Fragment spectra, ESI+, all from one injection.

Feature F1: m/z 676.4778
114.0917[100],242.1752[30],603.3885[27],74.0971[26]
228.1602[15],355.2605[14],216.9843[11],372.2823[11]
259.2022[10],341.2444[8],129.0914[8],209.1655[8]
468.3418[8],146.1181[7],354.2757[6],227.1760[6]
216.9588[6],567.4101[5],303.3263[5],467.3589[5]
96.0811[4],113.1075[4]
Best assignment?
Fragments with one fitting formula: 146.1181 C7H16NO2+, 129.0914 C7H13O2+, 114.0917 C6H12NO+, 74.0971 C4H12N+. Retention 6.6 min.

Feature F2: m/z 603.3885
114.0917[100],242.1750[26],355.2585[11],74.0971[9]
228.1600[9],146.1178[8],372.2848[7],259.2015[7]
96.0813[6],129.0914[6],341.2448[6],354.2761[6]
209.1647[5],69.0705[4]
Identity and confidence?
Fragments with one fitting formula: 146.1178 C7H16NO2+, 129.0914 C7H13O2+, 114.0917 C6H12NO+, 96.0813 C6H10N+, 74.0971 C4H12N+. Retention 6.6 min.

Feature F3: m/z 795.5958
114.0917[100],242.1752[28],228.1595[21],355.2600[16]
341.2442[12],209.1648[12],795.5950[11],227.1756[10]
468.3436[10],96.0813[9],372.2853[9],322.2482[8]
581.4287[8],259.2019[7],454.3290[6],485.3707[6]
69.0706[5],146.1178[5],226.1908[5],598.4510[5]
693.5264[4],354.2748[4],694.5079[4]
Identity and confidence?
Fragments with one fitting formula: 146.1178 C7H16NO2+, 114.0917 C6H12NO+, 96.0813 C6H10N+, 69.0706 C5H9+. Retention 6.6 min.

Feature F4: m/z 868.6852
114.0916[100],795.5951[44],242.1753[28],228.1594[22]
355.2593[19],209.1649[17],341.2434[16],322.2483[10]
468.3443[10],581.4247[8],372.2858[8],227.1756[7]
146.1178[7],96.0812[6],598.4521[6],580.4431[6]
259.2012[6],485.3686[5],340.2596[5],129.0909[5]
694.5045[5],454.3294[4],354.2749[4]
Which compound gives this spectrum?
Fragments with one fitting formula: 146.1178 C7H16NO2+, 114.0916 C6H12NO+, 96.0812 C6H10N+. Retention 6.6 min.

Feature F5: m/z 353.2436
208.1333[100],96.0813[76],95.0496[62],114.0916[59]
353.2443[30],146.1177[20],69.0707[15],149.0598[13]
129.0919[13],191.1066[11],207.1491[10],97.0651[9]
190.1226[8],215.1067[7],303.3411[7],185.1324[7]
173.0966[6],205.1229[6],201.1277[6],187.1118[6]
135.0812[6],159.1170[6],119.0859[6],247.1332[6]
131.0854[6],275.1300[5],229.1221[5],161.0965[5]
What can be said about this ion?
Ion C19H33N2O4+, likely [M+H]+ of C19H32N2O4; structure open. (p = 0.82). Retention 6.6 min.
Peak assignments: 69.0707: C5H9+ | 95.0496: C6H7O+ | 96.0813: C6H10N+ | 97.0651: C6H9O+ | 114.0916: C6H12NO+ | 119.0859: C9H11+ | 129.0919: C7H13O2+ | 131.0854: C10H11+ | 135.0812: C9H11O+ | 146.1177: C7H16NO2+ | 149.0598: C9H9O2+ | 159.1170: C12H15+ loss of C7H18N2O4 | 161.0965: C11H13O+ loss of C8H20N2O3 | 173.0966: C12H13O+ loss of C7H20N2O3 | 185.1324: C14H17+ loss of C5H16N2O4 | 187.1118: C13H15O+ loss of C6H18N2O3 | 190.1226: C12H16NO+ loss of C7H17NO3 | 191.1066: C12H15O2+ loss of C7H18N2O2 | 205.1229: C13H17O2+ loss of C6H16N2O2 | 207.1491: C12H19N2O+ loss of C7H14O3 | 208.1333: C12H18NO2+ loss of C7H15NO2 | 353.2443: precursor

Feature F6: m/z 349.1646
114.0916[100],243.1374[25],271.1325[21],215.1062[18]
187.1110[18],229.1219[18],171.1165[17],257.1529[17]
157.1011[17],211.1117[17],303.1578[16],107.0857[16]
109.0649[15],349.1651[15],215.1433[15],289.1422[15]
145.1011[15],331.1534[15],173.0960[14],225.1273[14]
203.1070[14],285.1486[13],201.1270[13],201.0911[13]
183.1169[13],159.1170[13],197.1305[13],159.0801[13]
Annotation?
Best ion formula, uncertain: C19H25O6+. This spectrum alone may not be enough to confirm it. Retention 6.6 min.

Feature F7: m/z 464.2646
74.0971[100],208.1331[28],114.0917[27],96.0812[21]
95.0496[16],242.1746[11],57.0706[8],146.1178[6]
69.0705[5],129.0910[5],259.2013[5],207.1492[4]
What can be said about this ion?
Fragments with one fitting formula: 146.1178 C7H16NO2+, 129.0910 C7H13O2+, 114.0917 C6H12NO+, 96.0812 C6H10N+, 95.0496 C6H7O+, 74.0971 C4H12N+, 69.0705 C5H9+. Retention 6.7 min.

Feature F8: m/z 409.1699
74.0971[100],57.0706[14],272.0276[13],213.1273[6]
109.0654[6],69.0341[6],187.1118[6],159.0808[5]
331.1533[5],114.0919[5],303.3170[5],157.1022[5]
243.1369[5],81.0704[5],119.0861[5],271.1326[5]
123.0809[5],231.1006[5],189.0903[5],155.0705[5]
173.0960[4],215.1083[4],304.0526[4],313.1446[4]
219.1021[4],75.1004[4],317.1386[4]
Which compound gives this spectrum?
Fragments with one fitting formula: 159.0808 C11H11O+, 157.1022 C12H13+, 114.0919 C6H12NO+, 109.0654 C7H9O+, 74.0971 C4H12N+, 69.0341 C4H5O+. Retention 6.7 min.

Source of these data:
Source given for the study: environmental samples
Mass spectrometer: Q Exactive HF
Preparation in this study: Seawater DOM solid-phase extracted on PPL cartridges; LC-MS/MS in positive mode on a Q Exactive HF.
Method: LC-MS/MS positive mode, Q Exactive HF
Setting: ocean cast 43
Material: seawater dissolved organic matter
Extract: PPL solid-phase extraction
Study: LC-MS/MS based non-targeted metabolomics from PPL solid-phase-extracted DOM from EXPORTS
Keywords: DOM, LC-MS/MS
